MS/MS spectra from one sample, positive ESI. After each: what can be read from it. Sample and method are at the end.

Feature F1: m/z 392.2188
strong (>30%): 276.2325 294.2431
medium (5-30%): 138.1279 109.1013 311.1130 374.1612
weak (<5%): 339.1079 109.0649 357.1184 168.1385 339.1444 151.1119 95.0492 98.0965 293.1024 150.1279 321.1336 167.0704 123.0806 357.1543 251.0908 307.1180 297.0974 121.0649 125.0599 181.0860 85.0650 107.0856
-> Precursor loses H3PO4 to 294.2431. Low-mass fragments fit 138.1279 C9H16N+, 109.1013 C8H13+. No formula scored well. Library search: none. Retention 249 s.

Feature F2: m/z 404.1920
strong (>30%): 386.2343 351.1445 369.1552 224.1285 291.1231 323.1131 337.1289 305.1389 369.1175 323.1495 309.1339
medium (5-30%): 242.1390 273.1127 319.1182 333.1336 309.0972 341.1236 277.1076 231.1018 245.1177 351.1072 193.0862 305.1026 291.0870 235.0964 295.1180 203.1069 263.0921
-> Composition C18H30NO9+; not identified further. Retention 293 s.
Peak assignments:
- 193.0862: C11H13O3+
- 203.1069: C13H15O2+
- 224.1285: C12H18NO3+
- 242.1390: C12H20NO4+
- 245.1177: C15H17O3+
- 273.1127: C16H17O4+
- 277.1076: C15H17O5+
- 291.0870: C15H15O6+
- 291.1231: C16H19O5+
- 295.1180: C15H19O6+
- 305.1026: C16H17O6+ loss of C2H13NO3
- 305.1389: C17H21O5+ loss of CH9NO4
- 309.0972: C15H17O7+ loss of C3H13NO2
- 309.1339: C16H21O6+ loss of C2H9NO3
- 319.1182: C17H19O6+ loss of CH11NO3
- 323.1131: C16H19O7+ loss of C2H11NO2
- 323.1495: C17H23O6+ loss of CH7NO3
- 333.1336: C18H21O6+ loss of H9NO3
- 337.1289: C17H21O7+ loss of CH9NO2
- 341.1236: C16H21O8+ loss of C2H9NO
- 351.1445: C18H23O7+ loss of 2 H2O + NH3
- 369.1552: C18H25O8+ loss of H2O + NH3

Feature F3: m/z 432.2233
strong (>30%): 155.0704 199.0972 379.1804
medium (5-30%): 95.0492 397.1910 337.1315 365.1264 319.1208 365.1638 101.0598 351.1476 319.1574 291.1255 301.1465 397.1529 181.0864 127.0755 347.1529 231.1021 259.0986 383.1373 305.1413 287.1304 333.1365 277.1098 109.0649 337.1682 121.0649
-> Ion formula probably C20H34NO9+. Retention 368 s.
Peak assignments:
- 95.0492: C6H7O+
- 101.0598: C5H9O2+
- 109.0649: C7H9O+
- 121.0649: C8H9O+
- 127.0755: C7H11O2+
- 155.0704: C8H11O3+
- 181.0864: C10H13O3+
- 199.0972: C10H15O4+
- 231.1021: C14H15O3+

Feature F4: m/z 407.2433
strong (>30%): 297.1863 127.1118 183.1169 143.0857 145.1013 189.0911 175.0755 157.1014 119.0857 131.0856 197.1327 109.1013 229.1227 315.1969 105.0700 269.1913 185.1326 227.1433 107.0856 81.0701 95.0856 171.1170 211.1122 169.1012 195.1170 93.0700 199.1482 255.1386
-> Likely formula C23H34O6 ([M+H]+, ion C23H35O6+). Retention 492 s.
Peak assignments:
- 81.0701: C6H9+
- 93.0700: C7H9+
- 95.0856: C7H11+
- 105.0700: C8H9+
- 107.0856: C8H11+
- 109.1013: C8H13+
- 119.0857: C9H11+
- 127.1118: C8H15O+
- 131.0856: C10H11+
- 143.0857: C11H11+
- 157.1014: C12H13+
- 169.1012: C13H13+
- 171.1170: C13H15+
- 175.0755: C11H11O2+
- 183.1169: C14H15+
- 185.1326: C14H17+
- 189.0911: C12H13O2+
- 195.1170: C15H15+
- 197.1327: C15H17+
- 199.1482: C15H19+
- 211.1122: C15H15O+
- 227.1433: C16H19O+
- 229.1227: C15H17O2+
- 269.1913: C19H25O+

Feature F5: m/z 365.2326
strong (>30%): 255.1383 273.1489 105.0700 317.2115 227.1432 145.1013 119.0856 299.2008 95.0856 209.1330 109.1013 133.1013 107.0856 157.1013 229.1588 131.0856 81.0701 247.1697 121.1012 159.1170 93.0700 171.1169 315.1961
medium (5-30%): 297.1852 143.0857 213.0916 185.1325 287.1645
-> Likely formula C21H32O5 ([M+H]+, ion C21H33O5+). Retention 560 s.
Peak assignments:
- 81.0701: C6H9+
- 93.0700: C7H9+
- 95.0856: C7H11+
- 105.0700: C8H9+
- 107.0856: C8H11+
- 109.1013: C8H13+
- 119.0856: C9H11+
- 121.1012: C9H13+
- 131.0856: C10H11+
- 143.0857: C11H11+
- 157.1013: C12H13+
- 159.1170: C12H15+
- 171.1169: C13H15+
- 185.1325: C14H17+
- 229.1588: C16H21O+
- 247.1697: C16H23O2+
- 287.1645: C18H23O3+ loss of C3H10O2
- 297.1852: C20H25O2+ loss of CH8O3
- 299.2008: C20H27O2+ loss of CH6O3
- 315.1961: C20H27O3+ loss of CH6O2
- 317.2115: C20H29O3+ loss of CH4O2

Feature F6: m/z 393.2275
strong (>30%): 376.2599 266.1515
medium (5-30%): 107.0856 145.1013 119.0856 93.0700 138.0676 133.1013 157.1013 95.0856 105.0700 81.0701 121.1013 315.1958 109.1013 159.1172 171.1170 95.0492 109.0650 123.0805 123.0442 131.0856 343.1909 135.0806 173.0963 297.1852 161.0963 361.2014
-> Likely formula C22H32O6 ([M+H]+, ion C22H33O6+). Retention 572 s.
Peak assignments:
- 81.0701: C6H9+
- 93.0700: C7H9+
- 95.0492: C6H7O+
- 95.0856: C7H11+
- 105.0700: C8H9+
- 107.0856: C8H11+
- 109.0650: C7H9O+
- 109.1013: C8H13+
- 119.0856: C9H11+
- 121.1013: C9H13+
- 123.0442: C7H7O2+
- 123.0805: C8H11O+
- 131.0856: C10H11+
- 135.0806: C9H11O+
- 138.0676: C8H10O2+•
- 157.1013: C12H13+
- 159.1172: C12H15+
- 161.0963: C11H13O+
- 171.1170: C13H15+
- 173.0963: C12H13O+
- 266.1515: C15H22O4+•
- 297.1852: C20H25O2+ loss of C2H8O4
- 315.1958: C20H27O3+ loss of C2H6O3
- 343.1909: C21H27O4+ loss of CH6O2
- 361.2014: C21H29O5+ loss of CH4O

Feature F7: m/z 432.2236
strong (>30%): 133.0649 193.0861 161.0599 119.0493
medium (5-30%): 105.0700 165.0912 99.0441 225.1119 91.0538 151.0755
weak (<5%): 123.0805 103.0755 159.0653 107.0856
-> Ion formula probably C21H30N5O5+. The call may need more than this one scan. Retention 581 s.
Peak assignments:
- 91.0538: C7H7+
- 99.0441: C5H7O2+
- 105.0700: C8H9+
- 119.0493: C8H7O+
- 123.0805: C8H11O+
- 133.0649: C9H9O+
- 151.0755: C9H11O2+
- 161.0599: C10H9O2+
- 165.0912: C10H13O2+
- 193.0861: C11H13O3+
- 225.1119: C12H17O4+

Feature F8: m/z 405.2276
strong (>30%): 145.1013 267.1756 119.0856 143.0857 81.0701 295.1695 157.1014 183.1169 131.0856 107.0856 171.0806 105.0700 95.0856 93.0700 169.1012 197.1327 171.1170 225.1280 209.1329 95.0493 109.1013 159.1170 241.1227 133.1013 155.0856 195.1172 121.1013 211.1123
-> Likely formula C23H32O6 ([M+H]+, ion C23H33O6+). Retention 594 s.
Peak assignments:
- 81.0701: C6H9+
- 93.0700: C7H9+
- 95.0493: C6H7O+
- 95.0856: C7H11+
- 105.0700: C8H9+
- 107.0856: C8H11+
- 109.1013: C8H13+
- 119.0856: C9H11+
- 121.1013: C9H13+
- 131.0856: C10H11+
- 143.0857: C11H11+
- 155.0856: C12H11+
- 157.1014: C12H13+
- 159.1170: C12H15+
- 169.1012: C13H13+
- 171.0806: C12H11O+
- 171.1170: C13H15+
- 183.1169: C14H15+
- 195.1172: C15H15+
- 197.1327: C15H17+
- 209.1329: C16H17+
- 211.1123: C15H15O+
- 225.1280: C16H17O+
- 241.1227: C16H17O2+
- 267.1756: C19H23O+
- 295.1695: C20H23O2+

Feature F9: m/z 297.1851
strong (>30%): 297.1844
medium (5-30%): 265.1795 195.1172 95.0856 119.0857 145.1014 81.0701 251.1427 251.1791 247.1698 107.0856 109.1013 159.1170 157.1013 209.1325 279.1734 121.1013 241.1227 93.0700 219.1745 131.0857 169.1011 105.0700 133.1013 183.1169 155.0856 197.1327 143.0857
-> Composition C20H25O2+; not identified further. Retention 607 s.
Peak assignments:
- 81.0701: C6H9+
- 93.0700: C7H9+
- 95.0856: C7H11+
- 105.0700: C8H9+
- 107.0856: C8H11+
- 109.1013: C8H13+
- 119.0857: C9H11+
- 121.1013: C9H13+
- 131.0857: C10H11+
- 143.0857: C11H11+
- 155.0856: C12H11+
- 157.1013: C12H13+
- 159.1170: C12H15+
- 169.1011: C13H13+
- 183.1169: C14H15+
- 195.1172: C15H15+
- 197.1327: C15H17+
- 209.1325: C16H17+ loss of C4H8O2
- 241.1227: C16H17O2+ loss of C4H8
- 247.1698: C16H23O2+ loss of C4H2
- 251.1427: C18H19O+ loss of C2H6O
- 251.1791: C19H23+ loss of CH2O2
- 297.1844: C20H25O2+ precursor

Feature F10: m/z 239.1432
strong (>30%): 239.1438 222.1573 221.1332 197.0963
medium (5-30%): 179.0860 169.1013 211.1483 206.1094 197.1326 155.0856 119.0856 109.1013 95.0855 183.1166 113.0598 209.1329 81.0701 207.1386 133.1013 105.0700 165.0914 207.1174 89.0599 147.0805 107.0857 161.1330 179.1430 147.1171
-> Composition C17H19O+; not identified further. Retention 635 s.
Peak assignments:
- 81.0701: C6H9+
- 95.0855: C7H11+
- 105.0700: C8H9+
- 107.0857: C8H11+
- 109.1013: C8H13+
- 119.0856: C9H11+
- 147.0805: C10H11O+ loss of C7H8
- 147.1171: C11H15+ loss of C6H4O
- 155.0856: C12H11+ loss of C5H8O
- 169.1013: C13H13+ loss of C4H6O
- 179.0860: C14H11+ loss of C3H8O
- 183.1166: C14H15+ loss of C3H4O
- 197.0963: C14H13O+ loss of C3H6
- 197.1326: C15H17+ loss of C2H2O
- 206.1094: C16H14+•
- 207.1174: C16H15+ loss of CH4O
- 209.1329: C16H17+ loss of CH2O
- 211.1483: C16H19+ loss of CO
- 221.1332: C17H17+ loss of H2O
- 239.1438: C17H19O+ precursor

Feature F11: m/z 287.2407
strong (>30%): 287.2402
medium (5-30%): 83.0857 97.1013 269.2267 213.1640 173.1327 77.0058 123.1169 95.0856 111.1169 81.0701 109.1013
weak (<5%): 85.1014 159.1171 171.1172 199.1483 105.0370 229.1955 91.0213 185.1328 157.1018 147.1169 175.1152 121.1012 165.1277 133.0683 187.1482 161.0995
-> Likely formula C17H34OS ([M+H]+, ion C17H35OS+). Retention 661 s.
Peak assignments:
- 77.0058: C2H5OS+
- 81.0701: C6H9+
- 83.0857: C6H11+
- 85.1014: C6H13+
- 91.0213: C3H7OS+
- 95.0856: C7H11+
- 97.1013: C7H13+
- 105.0370: C4H9OS+
- 109.1013: C8H13+
- 111.1169: C8H15+
- 121.1012: C9H13+
- 123.1169: C9H15+
- 133.0683: C6H13OS+
- 161.0995: C8H17OS+
- 175.1152: C9H19OS+
- 287.2402: C17H35OS+ precursor

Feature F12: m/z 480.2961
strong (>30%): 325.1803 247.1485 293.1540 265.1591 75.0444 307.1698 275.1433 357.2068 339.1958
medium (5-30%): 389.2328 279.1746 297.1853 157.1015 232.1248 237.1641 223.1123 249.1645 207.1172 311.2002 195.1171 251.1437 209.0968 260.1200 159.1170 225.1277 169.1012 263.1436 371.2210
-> Precursor loses C3H9NO2 to 389.2328. Low-mass fragments fit 169.1012 C13H13+, 159.1170 C12H15+, 157.1015 C12H13+, 75.0444 C3H7O2+. No formula scored well. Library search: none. Retention 669 s.

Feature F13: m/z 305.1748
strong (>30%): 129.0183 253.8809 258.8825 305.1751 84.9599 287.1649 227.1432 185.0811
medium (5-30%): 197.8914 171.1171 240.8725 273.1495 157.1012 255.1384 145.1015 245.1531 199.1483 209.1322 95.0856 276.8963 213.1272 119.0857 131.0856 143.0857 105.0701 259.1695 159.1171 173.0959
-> Ion formula probably C18H25O4+. Retention 795 s.
Peak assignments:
- 95.0856: C7H11+
- 105.0701: C8H9+
- 119.0857: C9H11+
- 129.0183: C5H5O4+
- 131.0856: C10H11+
- 143.0857: C11H11+
- 157.1012: C12H13+
- 159.1171: C12H15+
- 171.1171: C13H15+
- 173.0959: C12H13O+
- 185.0811: C9H13O4+
- 199.1483: C15H19+
- 209.1322: C16H17+ loss of C2H8O4
- 213.1272: C15H17O+ loss of C3H8O3
- 227.1432: C16H19O+ loss of C2H6O3
- 245.1531: C16H21O2+ loss of C2H4O2
- 255.1384: C17H19O2+ loss of CH6O2
- 259.1695: C17H23O2+ loss of CH2O2
- 273.1495: C17H21O3+ loss of CH4O
- 287.1649: C18H23O3+ loss of H2O
- 305.1751: C18H25O4+ precursor

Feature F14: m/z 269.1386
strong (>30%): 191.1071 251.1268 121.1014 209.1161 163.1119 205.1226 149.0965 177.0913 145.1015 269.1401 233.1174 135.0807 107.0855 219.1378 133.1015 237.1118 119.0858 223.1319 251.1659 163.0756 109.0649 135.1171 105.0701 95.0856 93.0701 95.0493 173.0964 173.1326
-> Likely formula C14H20O5 ([M+H]+, ion C14H21O5+). Retention 830 s.
Peak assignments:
- 93.0701: C7H9+
- 95.0493: C6H7O+
- 95.0856: C7H11+
- 105.0701: C8H9+
- 107.0855: C8H11+
- 109.0649: C7H9O+
- 119.0858: C9H11+
- 121.1014: C9H13+
- 135.0807: C9H11O+
- 135.1171: C10H15+
- 149.0965: C10H13O+
- 163.0756: C10H11O2+
- 163.1119: C11H15O+
- 173.0964: C12H13O+ loss of C2H8O4
- 173.1326: C13H17+ loss of CH4O5
- 177.0913: C11H13O2+ loss of C3H8O3
- 191.1071: C12H15O2+ loss of C2H6O3
- 205.1226: C13H17O2+ loss of CH2O2 + H2O
- 233.1174: C14H17O3+ loss of 2 H2O
- 237.1118: C13H17O4+ loss of CH4O
- 269.1401: C14H21O5+ precursor

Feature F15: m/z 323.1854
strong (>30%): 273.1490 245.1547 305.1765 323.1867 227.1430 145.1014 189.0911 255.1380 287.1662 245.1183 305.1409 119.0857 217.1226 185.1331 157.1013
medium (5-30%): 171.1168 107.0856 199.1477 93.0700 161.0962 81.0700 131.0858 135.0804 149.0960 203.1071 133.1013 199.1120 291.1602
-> Likely formula C18H26O5 ([M+H]+, ion C18H27O5+). Retention 837 s.
Peak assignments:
- 81.0700: C6H9+
- 93.0700: C7H9+
- 107.0856: C8H11+
- 119.0857: C9H11+
- 131.0858: C10H11+
- 135.0804: C9H11O+
- 149.0960: C10H13O+
- 157.1013: C12H13+
- 161.0962: C11H13O+
- 171.1168: C13H15+
- 185.1331: C14H17+
- 189.0911: C12H13O2+
- 199.1477: C15H19+
- 203.1071: C13H15O2+
- 217.1226: C14H17O2+
- 227.1430: C16H19O+ loss of C2H8O4
- 245.1183: C15H17O3+ loss of C3H10O2
- 245.1547: C16H21O2+ loss of C2H6O3
- 255.1380: C17H19O2+ loss of CH8O3
- 273.1490: C17H21O3+ loss of CH6O2
- 291.1602: C17H23O4+ loss of CH4O
- 323.1867: C18H27O5+ precursor

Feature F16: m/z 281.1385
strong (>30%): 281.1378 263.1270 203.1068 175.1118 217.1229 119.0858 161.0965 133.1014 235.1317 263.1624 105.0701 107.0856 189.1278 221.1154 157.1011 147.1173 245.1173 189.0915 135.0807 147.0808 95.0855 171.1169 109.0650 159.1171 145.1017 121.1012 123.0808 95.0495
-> Likely formula C15H20O5 ([M+H]+, ion C15H21O5+). Retention 842 s.
Peak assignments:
- 95.0495: C6H7O+
- 95.0855: C7H11+
- 105.0701: C8H9+
- 107.0856: C8H11+
- 109.0650: C7H9O+
- 119.0858: C9H11+
- 121.1012: C9H13+
- 123.0808: C8H11O+
- 135.0807: C9H11O+
- 147.0808: C10H11O+
- 147.1173: C11H15+
- 157.1011: C12H13+
- 159.1171: C12H15+
- 161.0965: C11H13O+
- 171.1169: C13H15+
- 175.1118: C12H15O+
- 189.0915: C12H13O2+ loss of C3H8O3
- 189.1278: C13H17O+ loss of C2H4O4
- 203.1068: C13H15O2+ loss of C2H6O3
- 217.1229: C14H17O2+ loss of CH2O2 + H2O
- 245.1173: C15H17O3+ loss of 2 H2O
- 281.1378: C15H21O5+ precursor

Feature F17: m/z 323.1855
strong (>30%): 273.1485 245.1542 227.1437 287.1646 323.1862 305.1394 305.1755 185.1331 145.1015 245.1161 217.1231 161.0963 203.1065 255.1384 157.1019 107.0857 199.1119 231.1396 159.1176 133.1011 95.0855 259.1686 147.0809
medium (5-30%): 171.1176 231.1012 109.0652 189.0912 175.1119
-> Likely formula C18H26O5 ([M+H]+, ion C18H27O5+). Retention 870 s.
Peak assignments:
- 95.0855: C7H11+
- 107.0857: C8H11+
- 109.0652: C7H9O+
- 147.0809: C10H11O+
- 157.1019: C12H13+
- 159.1176: C12H15+
- 161.0963: C11H13O+
- 171.1176: C13H15+
- 175.1119: C12H15O+
- 185.1331: C14H17+
- 189.0912: C12H13O2+
- 203.1065: C13H15O2+
- 217.1231: C14H17O2+
- 227.1437: C16H19O+ loss of C2H8O4
- 245.1542: C16H21O2+ loss of C2H6O3
- 255.1384: C17H19O2+ loss of CH8O3
- 259.1686: C17H23O2+ loss of CH2O2 + H2O
- 273.1485: C17H21O3+ loss of CH6O2
- 287.1646: C18H23O3+ loss of 2 H2O
- 305.1755: C18H25O4+ loss of H2O
- 323.1862: C18H27O5+ precursor

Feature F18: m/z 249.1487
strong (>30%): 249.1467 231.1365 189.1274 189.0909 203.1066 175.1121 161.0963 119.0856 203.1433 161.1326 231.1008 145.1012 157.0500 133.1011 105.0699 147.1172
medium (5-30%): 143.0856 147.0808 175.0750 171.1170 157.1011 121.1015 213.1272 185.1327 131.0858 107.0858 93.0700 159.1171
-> Precursor loses 2 H2O to 213.1272, CH2O2 to 203.1433, C2H6O to 203.1066, C2H4O2 to 189.1274. Low-mass fragments fit 171.1170 C13H15+, 161.1326 C12H17+, 159.1171 C12H15+, 157.1011 C12H13+, 147.1172 C11H15+, 143.0856 C11H11+, 131.0858 C10H11+, 121.1015 C9H13+, 119.0856 C9H11+, 107.0858 C8H11+, 105.0699 C8H9+, 93.0700 C7H9+. No formula scored well. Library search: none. Retention 900 s.

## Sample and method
Source given for the study: environmental samples
Acquired on: Q Exactive
Study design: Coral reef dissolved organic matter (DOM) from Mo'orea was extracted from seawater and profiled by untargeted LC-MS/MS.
Preparation in this study: Seawater filtered at 0.22 µm, acidified to pH<2, extracted on Bond Elut PPL cartridges, resuspended; LC-MS/MS on Q Exactive; features processed in MZmine3.
Setting: coral reef, Mo'orea
Method: Q Exactive LC-MS/MS, PPL extract
Material: seawater DOM (PPL extract)
Title: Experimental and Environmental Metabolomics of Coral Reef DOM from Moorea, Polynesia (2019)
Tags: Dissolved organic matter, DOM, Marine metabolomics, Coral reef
